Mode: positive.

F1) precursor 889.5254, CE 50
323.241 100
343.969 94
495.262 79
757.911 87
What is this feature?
Ion formula probably C46H69N10O8+. This scan alone may not settle the call. Much of the strong signal is not assigned to this ion. Eluted at 17.6 min.

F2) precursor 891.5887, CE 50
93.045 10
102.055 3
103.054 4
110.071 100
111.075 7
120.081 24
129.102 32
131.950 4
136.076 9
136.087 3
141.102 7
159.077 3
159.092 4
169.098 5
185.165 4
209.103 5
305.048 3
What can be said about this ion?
Small ions: 136.076 C8H10NO+, 129.102 C6H13N2O+, 120.081 C8H10N+, 110.071 C5H8N3+, 93.045 C5H5N2+. No confident formula. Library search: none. The spectrum may be mixed. Eluted at 17.5 min.

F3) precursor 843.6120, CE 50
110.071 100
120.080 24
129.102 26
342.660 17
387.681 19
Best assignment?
Small ions: 129.102 C6H13N2O+, 120.080 C8H10N+, 110.071 C5H8N3+. No confident formula. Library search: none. The spectrum may be mixed. Eluted at 17.6 min.

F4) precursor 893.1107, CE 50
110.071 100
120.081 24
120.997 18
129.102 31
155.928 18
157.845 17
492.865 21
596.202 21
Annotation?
Small ions: 129.102 C6H13N2O+, 120.081 C8H10N+, 110.071 C5H8N3+. No confident formula. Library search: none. The spectrum may be mixed. Eluted at 17.6 min.

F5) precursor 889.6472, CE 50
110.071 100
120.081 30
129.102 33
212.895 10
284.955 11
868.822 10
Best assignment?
Small ions: 129.102 C6H13N2O+, 110.071 C5H8N3+. No confident formula. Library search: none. The spectrum may be mixed. Eluted at 17.5 min.

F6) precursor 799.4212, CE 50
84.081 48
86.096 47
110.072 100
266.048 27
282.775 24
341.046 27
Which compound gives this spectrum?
Small ions: 110.072 C5H8N3+, 86.096 C5H12N+, 84.081 C5H10N+. No confident formula. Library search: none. The spectrum may be mixed. Eluted at 17.6 min.

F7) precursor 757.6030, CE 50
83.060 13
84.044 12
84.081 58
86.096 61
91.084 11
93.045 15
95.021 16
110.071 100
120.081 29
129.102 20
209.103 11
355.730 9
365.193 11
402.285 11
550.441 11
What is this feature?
Small ions: 129.102 C6H13N2O+, 120.081 C8H10N+, 110.071 C5H8N3+, 86.096 C5H12N+, 84.081 C5H10N+. No confident formula. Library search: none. The spectrum may be mixed. Eluted at 17.6 min.

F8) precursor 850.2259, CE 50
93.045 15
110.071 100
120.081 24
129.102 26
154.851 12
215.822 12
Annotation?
Small ions: 129.102 C6H13N2O+, 120.081 C8H10N+, 110.071 C5H8N3+, 93.045 C5H5N2+. No confident formula. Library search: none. The spectrum may be mixed. Eluted at 17.5 min.

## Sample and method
Species: Homo sapiens (uninfected)
MS platform: Thermo Orbitrap Exploris 240
Run details: dose: 41 µM; time: 8 h; material: red blood cells; health: uninfected; chromatography: HILIC; Atlantis Premier BEH Z-HILIC (100 x 2.1mm, 1.7um)
Title: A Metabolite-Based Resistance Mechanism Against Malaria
